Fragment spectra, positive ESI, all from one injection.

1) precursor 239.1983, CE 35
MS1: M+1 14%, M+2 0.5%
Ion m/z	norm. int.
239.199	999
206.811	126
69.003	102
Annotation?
The ion is C13H28NaO2+. Another ion of the same compound would help confirm this. tR 13.2 min.

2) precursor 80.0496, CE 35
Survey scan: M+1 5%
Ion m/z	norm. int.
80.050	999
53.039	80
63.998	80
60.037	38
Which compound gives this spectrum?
The ion is C5H6N+. tR 13.2 min.

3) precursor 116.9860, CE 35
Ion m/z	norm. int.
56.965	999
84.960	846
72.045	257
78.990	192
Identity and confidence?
Reads as inorganic or metal-containing ion. This scan alone may not settle the call. (p = 0.78). tR 13.2 min.

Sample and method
Source: Vibrio cholerae
Acquired on: Thermo Fusion Orbitrap
Study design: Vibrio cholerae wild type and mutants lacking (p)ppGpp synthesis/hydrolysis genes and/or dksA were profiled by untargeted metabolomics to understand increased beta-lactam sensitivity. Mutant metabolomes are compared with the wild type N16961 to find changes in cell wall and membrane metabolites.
Sample metadata: material: bacterial cells; method: rp pos; strain: N16961 background; sample source: Bacterial origin; factor: mutanat
Title: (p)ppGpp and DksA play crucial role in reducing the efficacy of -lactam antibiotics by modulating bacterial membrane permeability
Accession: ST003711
